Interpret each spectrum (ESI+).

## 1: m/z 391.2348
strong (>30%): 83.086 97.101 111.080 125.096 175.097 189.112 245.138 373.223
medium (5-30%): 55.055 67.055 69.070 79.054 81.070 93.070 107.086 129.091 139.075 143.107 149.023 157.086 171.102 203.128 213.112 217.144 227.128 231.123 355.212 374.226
Tentative composition C19H35O8+. RT 166 s.
Peaks: 373.223 C19H33O7+ (loss of H2O) | 355.212 C19H31O6+ (loss of 2 H2O) | 245.138 C12H21O5+ (loss of C7H14O3) | 231.123 C11H19O5+ (loss of C8H16O3) | 227.128 C12H19O4+ (loss of C7H16O4) | 217.144 C11H21O4+ (loss of C8H14O4) | 213.112 C11H17O4+ (loss of C8H18O4) | 203.128 C10H19O4+ (loss of C9H16O4) | 189.112 C9H17O4+ | 175.097 C8H15O4+ | 171.102 C9H15O3+ | 157.086 C8H13O3+ | 149.023 C8H5O3+ | 143.107 C8H15O2+ | 139.075 C8H11O2+ | 129.091 C7H13O2+ | 125.096 C8H13O+ | 111.080 C7H11O+ | 107.086 C8H11+ | 97.101 C7H13+ | 93.070 C7H9+ | 83.086 C6H11+ | 81.070 C6H9+ | 79.054 C6H7+ | 69.070 C5H9+ | 67.055 C5H7+ | 55.055 C4H7+

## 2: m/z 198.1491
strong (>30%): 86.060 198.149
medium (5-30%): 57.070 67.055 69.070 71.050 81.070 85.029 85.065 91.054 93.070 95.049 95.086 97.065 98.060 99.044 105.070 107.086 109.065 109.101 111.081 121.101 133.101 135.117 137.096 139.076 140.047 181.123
Tentative composition C11H20NO2+. RT 161 s.
Peaks: 198.149 precursor | 181.123 C11H17O2+ (loss of NH3) | 139.076 C8H11O2+ (loss of C3H9N) | 137.096 C9H13O+ (loss of C2H7NO) | 135.117 C10H15+ (loss of CH5NO2) | 133.101 C10H13+ (loss of CH7NO2) | 121.101 C9H13+ (loss of C2H7NO2) | 111.081 C7H11O+ (loss of C4H9NO) | 109.101 C8H13+ (loss of C3H7NO2) | 109.065 C7H9O+ (loss of C4H11NO) | 107.086 C8H11+ (loss of C3H9NO2) | 105.070 C8H9+ (loss of C3H11NO2) | 99.044 C5H7O2+ (loss of C6H13N) | 98.060 C5H8NO+ (loss of C6H12O) | 97.065 C6H9O+ (loss of C5H11NO) | 95.086 C7H11+ (loss of C4H9NO2) | 95.049 C6H7O+ (loss of C5H13NO) | 93.070 C7H9+ (loss of C4H11NO2) | 91.054 C7H7+ (loss of C4H13NO2) | 86.060 C4H8NO+ (loss of C7H12O) | 85.065 C5H9O+ (loss of C6H11NO) | 85.029 C4H5O2+ (loss of C7H15N) | 81.070 C6H9+ (loss of C5H11NO2) | 71.050 C4H7O+ (loss of C7H13NO) | 69.070 C5H9+ (loss of C6H11NO2) | 67.055 C5H7+ (loss of C6H13NO2) | 57.070 C4H9+ (loss of C7H11NO2)

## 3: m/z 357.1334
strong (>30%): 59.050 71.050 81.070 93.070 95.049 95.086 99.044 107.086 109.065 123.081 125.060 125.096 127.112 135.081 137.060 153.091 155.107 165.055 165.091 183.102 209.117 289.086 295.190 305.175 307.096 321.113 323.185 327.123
Likely formula C20H20O6 ([M+H]+, ion C20H21O6+). This scan alone may not settle the call. RT 160 s.
Chance of each structure for C20H20O6 [M+H]+: Balanophonin, COc1cc(C2Oc3c(OC)cc(C=CC=O)cc3C2CO)ccc1O: 0.23 | other: 0.77
Peaks: 327.123 C19H19O5+ (loss of CH2O) | 321.113 C20H17O4+ (loss of 2 H2O) | 307.096 C19H15O4+ (loss of CH6O2) | 289.086 C19H13O3+ (loss of CH8O3) | 209.117 C12H17O3+ (loss of C8H4O3) | 183.102 C10H15O3+ (loss of C10H6O3) | 165.091 C10H13O2+ (loss of C10H8O4) | 165.055 C9H9O3+ (loss of C11H12O3) | 155.107 C9H15O2+ | 153.091 C9H13O2+ | 137.060 C8H9O2+ | 135.081 C9H11O+ | 127.112 C8H15O+ | 125.096 C8H13O+ | 125.060 C7H9O2+ | 109.065 C7H9O+ | 107.086 C8H11+ | 99.044 C5H7O2+ | 95.086 C7H11+ | 95.049 C6H7O+ | 93.070 C7H9+ | 81.070 C6H9+ | 71.050 C4H7O+ | 59.050 C3H7O+

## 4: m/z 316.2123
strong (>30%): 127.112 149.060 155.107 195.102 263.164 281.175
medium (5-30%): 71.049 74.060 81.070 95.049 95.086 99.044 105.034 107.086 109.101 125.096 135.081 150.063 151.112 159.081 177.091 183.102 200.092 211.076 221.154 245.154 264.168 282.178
Likely formula C16H26O5 ([M+NH4]+, ion C16H30NO5+). RT 163 s.
Peaks: 281.175 C16H25O4+ (loss of H2O + NH3) | 263.164 C16H23O3+ (loss of 2 H2O + NH3) | 245.154 C16H21O2+ (loss of H9NO3) | 221.154 C14H21O2+ (loss of C2H9NO3) | 200.092 C9H14NO4+ (loss of C7H16O) | 183.102 C10H15O3+ (loss of C6H15NO2) | 159.081 C11H11O+ (loss of C5H19NO4) | 155.107 C9H15O2+ (loss of C7H15NO3) | 151.112 C10H15O+ (loss of C6H15NO4) | 149.060 C9H9O2+ (loss of C7H21NO3) | 135.081 C9H11O+ (loss of C7H19NO4) | 127.112 C8H15O+ (loss of C8H15NO4) | 125.096 C8H13O+ (loss of C8H17NO4) | 109.101 C8H13+ | 107.086 C8H11+ | 105.034 C7H5O+ | 99.044 C5H7O2+ | 95.086 C7H11+ | 95.049 C6H7O+ | 81.070 C6H9+ | 71.049 C4H7O+

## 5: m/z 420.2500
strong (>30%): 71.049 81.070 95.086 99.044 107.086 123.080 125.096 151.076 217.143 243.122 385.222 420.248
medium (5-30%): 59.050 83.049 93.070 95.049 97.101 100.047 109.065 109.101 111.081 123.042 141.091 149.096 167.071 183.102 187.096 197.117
Small ions: 109.101 C8H13+, 107.086 C8H11+, 97.101 C7H13+, 95.086 C7H11+, 93.070 C7H9+, 81.070 C6H9+, 59.050 C3H7O+. Formula candidates: C22H34N3O5+ (score 0.12, explains 94%). RT 166 s.

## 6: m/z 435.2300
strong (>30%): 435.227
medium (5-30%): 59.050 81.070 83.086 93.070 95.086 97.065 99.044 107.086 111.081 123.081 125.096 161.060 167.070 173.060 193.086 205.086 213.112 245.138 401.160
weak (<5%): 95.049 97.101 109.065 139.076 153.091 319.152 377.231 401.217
Tentative composition C26H36KO3+. This ion alone may not settle the call. RT 160 s.
Peaks: 435.227 precursor | 205.086 C12H13O3+ | 193.086 C11H13O3+ | 173.060 C11H9O2+ | 167.070 C9H11O3+ | 161.060 C10H9O2+ | 153.091 C9H13O2+ | 139.076 C8H11O2+ | 125.096 C8H13O+ | 111.081 C7H11O+ | 109.065 C7H9O+ | 107.086 C8H11+ | 99.044 C5H7O2+ | 97.101 C7H13+ | 97.065 C6H9O+ | 95.086 C7H11+ | 95.049 C6H7O+ | 93.070 C7H9+ | 83.086 C6H11+ | 81.070 C6H9+ | 59.050 C3H7O+

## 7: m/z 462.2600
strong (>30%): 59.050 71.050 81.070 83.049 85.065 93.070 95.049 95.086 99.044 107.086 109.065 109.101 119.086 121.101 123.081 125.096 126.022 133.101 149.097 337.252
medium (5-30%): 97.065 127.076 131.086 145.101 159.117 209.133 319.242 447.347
Small ions: 159.117 C12H15+, 133.101 C10H13+, 131.086 C10H11+, 121.101 C9H13+, 119.086 C9H11+, 109.101 C8H13+, 107.086 C8H11+, 95.086 C7H11+, 93.070 C7H9+, 81.070 C6H9+, 59.050 C3H7O+. Formula candidates: C22H41NO7P+ (score 0.15, explains 100%). RT 164 s.

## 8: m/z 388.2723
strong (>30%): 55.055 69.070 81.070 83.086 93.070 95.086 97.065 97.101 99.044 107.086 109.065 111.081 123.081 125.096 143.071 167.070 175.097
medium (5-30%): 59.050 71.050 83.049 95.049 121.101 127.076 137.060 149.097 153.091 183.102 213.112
Small ions: 121.101 C9H13+, 107.086 C8H11+, 97.101 C7H13+, 95.086 C7H11+, 93.070 C7H9+, 83.086 C6H11+, 81.070 C6H9+, 69.070 C5H9+, 59.050 C3H7O+, 55.055 C4H7+. Formula candidates: C20H38NO6+ (score 0.19, explains 100%). RT 161 s.

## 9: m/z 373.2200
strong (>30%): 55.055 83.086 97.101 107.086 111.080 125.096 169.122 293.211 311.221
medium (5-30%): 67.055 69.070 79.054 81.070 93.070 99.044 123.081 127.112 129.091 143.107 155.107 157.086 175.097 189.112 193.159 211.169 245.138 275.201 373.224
Likely formula C19H32O7 ([M+H]+, ion C19H33O7+). RT 166 s.
Peaks: 373.224 precursor | 311.221 C18H31O4+ (loss of CH2O3) | 293.211 C18H29O3+ (loss of CH4O4) | 275.201 C18H27O2+ (loss of CH6O5) | 245.138 C12H21O5+ (loss of C7H12O2) | 211.169 C13H23O2+ (loss of C6H10O5) | 193.159 C13H21O+ (loss of C6H12O6) | 189.112 C9H17O4+ (loss of C10H16O3) | 175.097 C8H15O4+ (loss of C11H18O3) | 169.122 C10H17O2+ | 157.086 C8H13O3+ | 155.107 C9H15O2+ | 143.107 C8H15O2+ | 129.091 C7H13O2+ | 127.112 C8H15O+ | 125.096 C8H13O+ | 111.080 C7H11O+ | 107.086 C8H11+ | 99.044 C5H7O2+ | 97.101 C7H13+ | 93.070 C7H9+ | 83.086 C6H11+ | 81.070 C6H9+ | 79.054 C6H7+ | 69.070 C5H9+ | 67.055 C5H7+ | 55.055 C4H7+

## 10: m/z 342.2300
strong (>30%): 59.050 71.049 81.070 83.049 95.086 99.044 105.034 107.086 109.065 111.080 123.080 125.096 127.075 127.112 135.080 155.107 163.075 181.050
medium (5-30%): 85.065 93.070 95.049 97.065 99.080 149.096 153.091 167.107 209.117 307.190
Small ions: 107.086 C8H11+, 95.086 C7H11+, 93.070 C7H9+, 81.070 C6H9+, 59.050 C3H7O+. RT 165 s.

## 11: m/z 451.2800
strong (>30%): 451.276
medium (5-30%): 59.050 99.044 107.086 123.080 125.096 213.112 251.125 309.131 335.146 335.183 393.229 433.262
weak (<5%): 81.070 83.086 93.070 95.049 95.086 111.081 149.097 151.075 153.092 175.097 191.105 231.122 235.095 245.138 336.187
Small ions: 107.086 C8H11+, 95.086 C7H11+, 93.070 C7H9+, 83.086 C6H11+, 81.070 C6H9+, 59.050 C3H7O+. Formula candidates: C24H39N2O6+ (score 0.13, explains 89%). RT 159 s.

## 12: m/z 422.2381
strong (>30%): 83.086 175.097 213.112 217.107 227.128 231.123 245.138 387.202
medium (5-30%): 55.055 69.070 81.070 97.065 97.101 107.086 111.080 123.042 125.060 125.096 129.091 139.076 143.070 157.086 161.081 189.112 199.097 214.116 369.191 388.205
Tentative composition C19H36NO9+. RT 163 s.
Peaks: 387.202 C19H31O8+ (loss of H2O + NH3) | 369.191 C19H29O7+ (loss of 2 H2O + NH3) | 245.138 C12H21O5+ (loss of C7H15NO4) | 231.123 C11H19O5+ (loss of C8H17NO4) | 227.128 C12H19O4+ (loss of C7H17NO5) | 217.107 C10H17O5+ | 213.112 C11H17O4+ | 199.097 C10H15O4+ | 189.112 C9H17O4+ | 175.097 C8H15O4+ | 161.081 C7H13O4+ | 157.086 C8H13O3+ | 143.070 C7H11O3+ | 139.076 C8H11O2+ | 129.091 C7H13O2+ | 125.096 C8H13O+ | 125.060 C7H9O2+ | 111.080 C7H11O+ | 107.086 C8H11+ | 97.101 C7H13+ | 97.065 C6H9O+ | 83.086 C6H11+ | 81.070 C6H9+ | 69.070 C5H9+ | 55.055 C4H7+

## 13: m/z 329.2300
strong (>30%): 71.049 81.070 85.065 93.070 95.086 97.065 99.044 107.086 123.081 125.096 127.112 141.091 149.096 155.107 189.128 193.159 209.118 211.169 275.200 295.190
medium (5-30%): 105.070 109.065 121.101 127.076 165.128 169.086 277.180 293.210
Likely formula C18H32O5 ([M+H]+, ion C18H33O5+). RT 160 s.
Peaks: 295.190 C17H27O4+ (loss of CH6O) | 293.210 C18H29O3+ (loss of 2 H2O) | 277.180 C17H25O3+ (loss of CH8O2) | 275.200 C18H27O2+ (loss of 3 H2O) | 211.169 C13H23O2+ (loss of C5H10O3) | 193.159 C13H21O+ (loss of C5H12O4) | 169.086 C9H13O3+ (loss of C9H20O2) | 165.128 C11H17O+ (loss of C7H16O4) | 155.107 C9H15O2+ (loss of C9H18O3) | 149.096 C10H13O+ (loss of C8H20O4) | 141.091 C8H13O2+ (loss of C10H20O3) | 127.112 C8H15O+ | 127.076 C7H11O2+ | 125.096 C8H13O+ | 121.101 C9H13+ | 109.065 C7H9O+ | 107.086 C8H11+ | 105.070 C8H9+ | 99.044 C5H7O2+ | 97.065 C6H9O+ | 95.086 C7H11+ | 93.070 C7H9+ | 85.065 C5H9O+ | 81.070 C6H9+ | 71.049 C4H7O+

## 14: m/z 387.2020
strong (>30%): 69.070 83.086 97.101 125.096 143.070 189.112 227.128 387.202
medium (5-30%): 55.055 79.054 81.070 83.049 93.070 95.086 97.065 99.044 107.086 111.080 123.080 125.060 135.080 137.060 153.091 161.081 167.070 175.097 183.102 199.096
Likely formula C19H30O8 ([M+H]+, ion C19H31O8+). RT 164 s.
Peaks: 387.202 precursor | 227.128 C12H19O4+ (loss of C7H12O4) | 199.096 C10H15O4+ (loss of C9H16O4) | 189.112 C9H17O4+ (loss of C10H14O4) | 183.102 C10H15O3+ | 175.097 C8H15O4+ | 167.070 C9H11O3+ | 161.081 C7H13O4+ | 153.091 C9H13O2+ | 143.070 C7H11O3+ | 137.060 C8H9O2+ | 135.080 C9H11O+ | 125.096 C8H13O+ | 125.060 C7H9O2+ | 111.080 C7H11O+ | 107.086 C8H11+ | 99.044 C5H7O2+ | 97.101 C7H13+ | 97.065 C6H9O+ | 95.086 C7H11+ | 93.070 C7H9+ | 83.086 C6H11+ | 83.049 C5H7O+ | 81.070 C6H9+ | 79.054 C6H7+ | 69.070 C5H9+ | 55.055 C4H7+

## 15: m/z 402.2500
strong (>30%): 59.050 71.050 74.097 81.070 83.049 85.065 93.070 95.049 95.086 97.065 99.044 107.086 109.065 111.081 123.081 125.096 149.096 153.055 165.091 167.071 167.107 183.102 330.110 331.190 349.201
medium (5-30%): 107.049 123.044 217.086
Tentative composition C20H36NO7+. RT 162 s.
Peaks: 349.201 C20H29O5+ (loss of 2 H2O + NH3) | 331.190 C20H27O4+ (loss of H9NO3) | 217.086 C13H13O3+ (loss of C7H23NO4) | 183.102 C10H15O3+ | 167.107 C10H15O2+ | 167.071 C9H11O3+ | 165.091 C10H13O2+ | 153.055 C8H9O3+ | 149.096 C10H13O+ | 125.096 C8H13O+ | 123.044 C7H7O2+ | 111.081 C7H11O+ | 109.065 C7H9O+ | 107.086 C8H11+ | 107.049 C7H7O+ | 99.044 C5H7O2+ | 97.065 C6H9O+ | 95.086 C7H11+ | 95.049 C6H7O+ | 93.070 C7H9+ | 85.065 C5H9O+ | 83.049 C5H7O+ | 81.070 C6H9+ | 71.050 C4H7O+ | 59.050 C3H7O+

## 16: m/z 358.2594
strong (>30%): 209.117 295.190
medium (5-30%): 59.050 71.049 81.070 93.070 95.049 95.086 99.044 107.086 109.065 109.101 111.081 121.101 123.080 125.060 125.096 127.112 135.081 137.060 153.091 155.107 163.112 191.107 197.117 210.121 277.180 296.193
Tentative composition C19H36NO5+. RT 163 s.
Peaks: 295.190 C17H27O4+ (loss of C2H9NO) | 277.180 C17H25O3+ (loss of C2H11NO2) | 197.117 C11H17O3+ (loss of C8H19NO2) | 191.107 C12H15O2+ (loss of C7H21NO3) | 163.112 C11H15O+ (loss of C8H21NO4) | 155.107 C9H15O2+ | 153.091 C9H13O2+ | 137.060 C8H9O2+ | 135.081 C9H11O+ | 127.112 C8H15O+ | 125.096 C8H13O+ | 125.060 C7H9O2+ | 121.101 C9H13+ | 111.081 C7H11O+ | 109.101 C8H13+ | 109.065 C7H9O+ | 107.086 C8H11+ | 99.044 C5H7O2+ | 95.086 C7H11+ | 95.049 C6H7O+ | 93.070 C7H9+ | 81.070 C6H9+ | 71.049 C4H7O+ | 59.050 C3H7O+

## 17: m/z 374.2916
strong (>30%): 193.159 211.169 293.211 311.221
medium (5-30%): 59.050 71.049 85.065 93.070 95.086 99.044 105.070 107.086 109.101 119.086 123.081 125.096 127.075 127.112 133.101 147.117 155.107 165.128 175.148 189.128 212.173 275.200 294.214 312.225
Tentative composition C20H40NO5+. This scan alone may not settle the call. RT 160 s.
Peaks: 311.221 C18H31O4+ (loss of C2H9NO) | 293.211 C18H29O3+ (loss of C2H11NO2) | 275.200 C18H27O2+ (loss of C2H13NO3) | 211.169 C13H23O2+ (loss of C7H17NO3) | 193.159 C13H21O+ (loss of C7H19NO4) | 189.128 C13H17O+ (loss of C7H23NO4) | 175.148 C13H19+ (loss of C7H21NO5) | 165.128 C11H17O+ | 155.107 C9H15O2+ | 147.117 C11H15+ | 133.101 C10H13+ | 127.112 C8H15O+ | 127.075 C7H11O2+ | 125.096 C8H13O+ | 119.086 C9H11+ | 109.101 C8H13+ | 107.086 C8H11+ | 105.070 C8H9+ | 99.044 C5H7O2+ | 95.086 C7H11+ | 93.070 C7H9+ | 85.065 C5H9O+ | 71.049 C4H7O+ | 59.050 C3H7O+

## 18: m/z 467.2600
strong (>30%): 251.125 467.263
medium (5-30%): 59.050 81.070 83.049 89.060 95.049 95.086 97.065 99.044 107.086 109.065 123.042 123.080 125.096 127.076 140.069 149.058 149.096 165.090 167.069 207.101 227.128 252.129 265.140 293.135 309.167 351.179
Tentative composition C23H40NaO8+. This scan alone may not settle the call. RT 165 s.
Peaks: 467.263 precursor | 351.179 C17H28NaO6+ (loss of C6H12O2) | 293.135 C14H22NaO5+ (loss of C9H18O3) | 265.140 C13H22NaO4+ | 251.125 C12H20NaO4+ | 149.096 C10H13O+ | 127.076 C7H11O2+ | 125.096 C8H13O+ | 123.042 C5H8NaO2+ | 109.065 C7H9O+ | 107.086 C8H11+ | 99.044 C5H7O2+ | 97.065 C6H9O+ | 95.086 C7H11+ | 95.049 C6H7O+ | 89.060 C4H9O2+ | 83.049 C5H7O+ | 81.070 C6H9+ | 59.050 C3H7O+

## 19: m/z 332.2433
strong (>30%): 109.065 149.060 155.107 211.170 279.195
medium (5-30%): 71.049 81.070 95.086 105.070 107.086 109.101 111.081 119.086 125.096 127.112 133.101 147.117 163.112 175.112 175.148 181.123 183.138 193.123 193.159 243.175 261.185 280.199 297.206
Likely formula C17H30O5 ([M+NH4]+, ion C17H34NO5+). RT 159 s.
Peaks: 297.206 C17H29O4+ (loss of H2O + NH3) | 279.195 C17H27O3+ (loss of 2 H2O + NH3) | 261.185 C17H25O2+ (loss of H9NO3) | 243.175 C17H23O+ (loss of H11NO4) | 211.170 C13H23O2+ (loss of C4H11NO3) | 183.138 C11H19O2+ (loss of C6H15NO3) | 181.123 C11H17O2+ (loss of C6H17NO3) | 175.148 C13H19+ (loss of C4H15NO5) | 175.112 C12H15O+ (loss of C5H19NO4) | 163.112 C11H15O+ (loss of C6H19NO4) | 155.107 C9H15O2+ (loss of C8H19NO3) | 149.060 C9H9O2+ (loss of C8H25NO3) | 147.117 C11H15+ (loss of C6H19NO5) | 133.101 C10H13+ (loss of C7H21NO5) | 127.112 C8H15O+ | 125.096 C8H13O+ | 119.086 C9H11+ | 111.081 C7H11O+ | 109.101 C8H13+ | 109.065 C7H9O+ | 107.086 C8H11+ | 105.070 C8H9+ | 95.086 C7H11+ | 81.070 C6H9+ | 71.049 C4H7O+

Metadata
Organism or sample type: Homo sapiens
MS platform: Q Exactive
Sample metadata: extract: ethanol-water (9:1); material: oral cavity swab; time: day 3; method: C18 reverse phase, positive ESI, Q Exactive
